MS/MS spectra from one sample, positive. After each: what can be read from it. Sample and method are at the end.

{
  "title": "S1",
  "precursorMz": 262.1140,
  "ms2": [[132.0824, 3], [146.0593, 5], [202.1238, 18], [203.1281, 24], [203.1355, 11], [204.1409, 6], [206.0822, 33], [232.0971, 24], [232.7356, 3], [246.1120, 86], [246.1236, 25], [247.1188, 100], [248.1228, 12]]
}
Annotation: Probably not a sample metabolite as such: calcium adduct ion, CaC10H24NO2S+. tR 559 s.

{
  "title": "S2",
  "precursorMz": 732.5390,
  "ms2": [[59.0476, 7, "C3H7O+"], [115.0805, 12], [117.0917, 100, "C6H13O2+"], [175.1328, 92, "C9H19O3+"], [175.1456, 12], [176.1399, 7], [233.1746, 52, "C12H25O4+"], [291.2135, 11, "C22H27+"], [291.2304, 7, "C19H31O2+"], [407.3004, 5], [691.3077, 47], [692.3043, 13], [692.3337, 15], [715.5190, 14, "C36H75O13+ (loss of NH3)"]]
}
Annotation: [M+NH4]+ of C36H74O13; best candidate, uncertain: PPG (12), CC(O)COC(C)COC(C)COC(C)COC(C)COC(C)COC(C)COC(C)COC(C)COC(C)COC(C)COC(C)CO. Class: Organooxygen compounds. A better scan would help confirm this. tR 569 s.
Ranked candidates for C36H74O13 [M+NH4]+: PPG (12), CC(O)COC(C)COC(C)COC(C)COC(C)COC(C)COC(C)COC(C)COC(C)COC(C)COC(C)COC(C)CO: 53%; other: 47%

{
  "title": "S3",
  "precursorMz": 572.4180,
  "ms2": [[89.0607, 53], [133.0866, 100], [134.0896, 4], [141.1634, 11, "C10H21+"], [141.1714, 7], [177.1136, 49], [204.1710, 4], [221.1371, 10], [273.2456, 4], [371.2301, 7], [415.2519, 18], [416.2598, 9], [432.1973, 3], [555.4134, 4]]
}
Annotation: Tentative composition C31H58NO8+. A better scan would help confirm this. tR 573 s.

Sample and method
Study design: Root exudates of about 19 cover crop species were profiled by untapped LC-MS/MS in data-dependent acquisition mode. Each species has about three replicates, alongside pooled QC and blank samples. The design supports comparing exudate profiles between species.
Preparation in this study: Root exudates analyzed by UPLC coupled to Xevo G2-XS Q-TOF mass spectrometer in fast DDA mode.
Run type: pooled QC
Data set: CoverCrop RootExudates LCMS/MS DDA
Tags: cover crops
Accession: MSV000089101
